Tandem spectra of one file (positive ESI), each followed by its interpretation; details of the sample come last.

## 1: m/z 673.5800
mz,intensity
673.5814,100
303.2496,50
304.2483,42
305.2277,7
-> Best ion formula, uncertain: C45H76NaO2+. What was isolated is the M+2 isotope of that ion. Elutes at 28.8 min.

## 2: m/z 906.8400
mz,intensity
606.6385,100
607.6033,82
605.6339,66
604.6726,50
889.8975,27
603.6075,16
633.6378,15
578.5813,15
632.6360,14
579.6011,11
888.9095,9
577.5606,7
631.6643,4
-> Ion formula C57H110NO6+; adduct and structure open. What was isolated is the M+2 isotope of that ion. Elutes at 28.8 min.

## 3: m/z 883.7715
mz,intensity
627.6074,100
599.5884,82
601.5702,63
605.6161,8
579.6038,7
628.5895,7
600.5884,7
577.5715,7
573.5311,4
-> Ion formula C55H104NaO6+; adduct and structure open. A better scan would help confirm this. Elutes at 28.8 min.

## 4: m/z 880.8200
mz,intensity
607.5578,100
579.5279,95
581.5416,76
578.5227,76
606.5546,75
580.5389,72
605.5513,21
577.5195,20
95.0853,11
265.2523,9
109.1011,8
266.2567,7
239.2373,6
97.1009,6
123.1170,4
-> Best ion formula, uncertain: C55H108NO6+. What was isolated is the M+2 isotope of that ion. Elutes at 28.8 min.

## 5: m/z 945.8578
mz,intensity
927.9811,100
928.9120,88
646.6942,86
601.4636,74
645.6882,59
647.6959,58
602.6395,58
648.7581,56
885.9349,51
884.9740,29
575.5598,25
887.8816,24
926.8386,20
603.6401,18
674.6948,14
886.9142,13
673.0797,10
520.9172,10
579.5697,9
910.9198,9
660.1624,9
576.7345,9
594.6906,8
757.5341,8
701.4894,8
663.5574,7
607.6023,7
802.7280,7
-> Best ion formula, uncertain: C59H113N2O6+. Another ion of the same compound would help confirm this. Elutes at 28.9 min.

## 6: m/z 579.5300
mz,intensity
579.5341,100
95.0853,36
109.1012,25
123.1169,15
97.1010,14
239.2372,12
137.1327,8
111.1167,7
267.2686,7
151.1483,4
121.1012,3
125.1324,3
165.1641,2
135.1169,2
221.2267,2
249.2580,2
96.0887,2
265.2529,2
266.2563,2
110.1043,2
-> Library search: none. No confident formula. Small ions: 165.1641 C12H21+, 151.1483 C11H19+, 137.1327 C10H17+, 135.1169 C10H15+, 125.1324 C9H17+, 123.1169 C9H15+, 121.1012 C9H13+, 111.1167 C8H15+, 109.1012 C8H13+, 97.1010 C7H13+, 95.0853 C7H11+. Elutes at 28.9 min.

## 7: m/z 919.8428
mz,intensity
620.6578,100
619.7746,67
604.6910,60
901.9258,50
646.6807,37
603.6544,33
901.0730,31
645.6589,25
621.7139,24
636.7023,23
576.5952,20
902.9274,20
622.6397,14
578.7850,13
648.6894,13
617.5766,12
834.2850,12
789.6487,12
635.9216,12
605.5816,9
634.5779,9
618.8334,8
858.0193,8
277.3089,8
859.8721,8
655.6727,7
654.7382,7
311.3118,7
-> Best ion formula, uncertain: C57H111N2O6+. Another ion of the same compound would help confirm this. Elutes at 28.9 min.

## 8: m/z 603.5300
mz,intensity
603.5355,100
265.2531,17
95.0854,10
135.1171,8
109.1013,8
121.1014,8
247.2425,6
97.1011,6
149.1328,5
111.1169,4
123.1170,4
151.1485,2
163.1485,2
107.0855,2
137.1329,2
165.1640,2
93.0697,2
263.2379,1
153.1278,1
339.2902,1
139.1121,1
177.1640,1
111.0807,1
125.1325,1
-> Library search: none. No confident formula. Small ions: 165.1640 C12H21+, 163.1485 C12H19+, 153.1278 C10H17O+, 151.1485 C11H19+, 149.1328 C11H17+, 139.1121 C9H15O+, 137.1329 C10H17+, 135.1171 C10H15+, 123.1170 C9H15+, 121.1014 C9H13+, 111.1169 C8H15+, 109.1013 C8H13+, 107.0855 C8H11+, 97.1011 C7H13+, 95.0854 C7H11+, 93.0697 C7H9+. Elutes at 28.9 min.

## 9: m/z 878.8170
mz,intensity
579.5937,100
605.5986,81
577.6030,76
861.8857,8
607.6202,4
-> Best ion formula, uncertain: C55H108NO6+. Elutes at 29.1 min.

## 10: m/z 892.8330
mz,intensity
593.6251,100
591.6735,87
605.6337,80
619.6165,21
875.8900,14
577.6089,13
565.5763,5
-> Ion formula C56H110NO6+; adduct and structure open. A better scan would help confirm this. Elutes at 29.1 min.

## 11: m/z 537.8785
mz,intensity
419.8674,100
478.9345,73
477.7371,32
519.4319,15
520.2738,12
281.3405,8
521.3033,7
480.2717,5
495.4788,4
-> Reads as inorganic or metal-containing ion. Estimated probability 0.80. Elutes at 29.1 min.

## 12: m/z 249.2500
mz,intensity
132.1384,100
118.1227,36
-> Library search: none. No confident formula. Elutes at 29.2 min.

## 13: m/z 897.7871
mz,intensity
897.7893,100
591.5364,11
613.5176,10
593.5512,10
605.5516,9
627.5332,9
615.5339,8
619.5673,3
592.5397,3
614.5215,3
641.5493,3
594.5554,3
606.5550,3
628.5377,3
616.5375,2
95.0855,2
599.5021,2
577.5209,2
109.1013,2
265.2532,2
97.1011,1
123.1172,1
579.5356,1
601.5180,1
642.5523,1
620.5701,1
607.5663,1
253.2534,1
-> Likely formula C56H106O6 ([M+Na]+, ion C56H106NaO6+). Likely class: Glycerolipids. Estimated probability 0.82. Elutes at 29.3 min.
Assigned peaks: 95.0855: C7H11+ | 97.1011: C7H13+ | 109.1013: C8H13+ | 123.1172: C9H15+ | 253.2534: C17H33O+ | 265.2532: C18H33O+ | 577.5209: C37H69O4+ | 579.5356: C37H71O4+ | 591.5364: C38H71O4+ | 593.5512: C38H73O4+ | 599.5021: C37H68NaO4+ | 605.5516: C39H73O4+ | 613.5176: C38H70NaO4+ | 619.5673: C40H75O4+ | 627.5332: C39H72NaO4+ | 641.5493: C40H74NaO4+ | 897.7893: C56H106NaO6+ precursor

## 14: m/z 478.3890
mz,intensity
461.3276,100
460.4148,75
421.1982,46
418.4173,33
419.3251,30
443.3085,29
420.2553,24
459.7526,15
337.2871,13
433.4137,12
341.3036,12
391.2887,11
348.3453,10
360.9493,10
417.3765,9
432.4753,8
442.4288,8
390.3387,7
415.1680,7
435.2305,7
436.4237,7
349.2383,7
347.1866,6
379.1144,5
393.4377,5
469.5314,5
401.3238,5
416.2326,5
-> Best ion formula, uncertain: C29H52NO4+. Elutes at 29.3 min.

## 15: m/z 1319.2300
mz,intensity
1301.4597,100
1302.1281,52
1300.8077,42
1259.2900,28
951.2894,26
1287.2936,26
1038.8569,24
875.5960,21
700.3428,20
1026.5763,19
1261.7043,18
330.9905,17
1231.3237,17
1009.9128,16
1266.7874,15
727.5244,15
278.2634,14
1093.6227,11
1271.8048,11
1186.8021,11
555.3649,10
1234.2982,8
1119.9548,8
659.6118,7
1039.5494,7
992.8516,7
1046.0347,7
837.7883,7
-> Best ion formula, uncertain: C90H160NO4+. Another ion of the same compound would help confirm this. Elutes at 29.4 min.

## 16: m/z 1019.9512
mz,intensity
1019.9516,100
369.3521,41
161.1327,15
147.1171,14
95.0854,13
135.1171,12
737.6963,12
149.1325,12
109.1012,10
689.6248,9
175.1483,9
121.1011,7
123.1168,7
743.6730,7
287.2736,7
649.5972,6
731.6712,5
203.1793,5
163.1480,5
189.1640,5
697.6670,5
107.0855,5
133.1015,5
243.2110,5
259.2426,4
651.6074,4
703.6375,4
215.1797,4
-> Likely formula C72H122O2 ([M+H]+, ion C72H123O2+). A better scan would help confirm this. Estimated probability 0.71. Elutes at 29.4 min.
Assigned peaks: 95.0854: C7H11+ | 107.0855: C8H11+ | 109.1012: C8H13+ | 121.1011: C9H13+ | 123.1168: C9H15+ | 133.1015: C10H13+ | 135.1171: C10H15+ | 147.1171: C11H15+ | 149.1325: C11H17+ | 161.1327: C12H17+ | 163.1480: C12H19+ | 175.1483: C13H19+ | 189.1640: C14H21+ | 203.1793: C15H23+ | 215.1797: C16H23+ | 243.2110: C18H27+ | 259.2426: C19H31+ | 287.2736: C21H35+ | 369.3521: C27H45+ | 651.6074: C45H79O2+ | 689.6248: C48H81O2+ | 697.6670: C51H85+ | 703.6375: C49H83O2+ | 731.6712: C51H87O2+ | 737.6963: C54H89+ | 743.6730: C52H87O2+ | 1019.9516: C72H123O2+ precursor
Candidates for C72H122O2 [M+H]+, with the chance of each: 25% CC(C)CCCC(C)C1CCC2C3CC=C4CC(CCCCCCCCC=CCCCCCCCC(=O)OC5CCC6(C)C(=CCC7C6CCC6(C)C(C(C)CCCC(C)C)CCC76)C5)CCC4(C)C3CCC12C | 75% not listed

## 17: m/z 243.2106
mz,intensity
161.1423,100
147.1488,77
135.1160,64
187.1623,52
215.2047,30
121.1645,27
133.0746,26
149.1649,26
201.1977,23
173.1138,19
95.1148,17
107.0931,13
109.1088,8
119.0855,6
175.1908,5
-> Ion formula C18H27+; adduct and structure open. A better scan would help confirm this. Much of the strong signal is not assigned to this ion. Elutes at 29.4 min.

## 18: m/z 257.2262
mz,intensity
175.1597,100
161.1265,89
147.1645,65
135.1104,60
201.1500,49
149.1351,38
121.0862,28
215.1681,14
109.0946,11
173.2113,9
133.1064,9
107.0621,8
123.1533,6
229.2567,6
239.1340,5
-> Ion formula C19H29+; adduct and structure open. A better scan would help confirm this. Much of the strong signal is not assigned to this ion. Elutes at 29.4 min.

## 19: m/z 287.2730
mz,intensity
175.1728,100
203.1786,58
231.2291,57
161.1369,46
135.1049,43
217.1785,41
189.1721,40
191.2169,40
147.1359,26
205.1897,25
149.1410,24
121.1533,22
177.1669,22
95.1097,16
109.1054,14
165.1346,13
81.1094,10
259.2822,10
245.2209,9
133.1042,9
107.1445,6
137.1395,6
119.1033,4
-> Ion formula C21H35+; adduct and structure open. A better scan would help confirm this. Much of the strong signal is not assigned to this ion. Elutes at 29.5 min.

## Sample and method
Instrument: LTQ Velos ETD
Sample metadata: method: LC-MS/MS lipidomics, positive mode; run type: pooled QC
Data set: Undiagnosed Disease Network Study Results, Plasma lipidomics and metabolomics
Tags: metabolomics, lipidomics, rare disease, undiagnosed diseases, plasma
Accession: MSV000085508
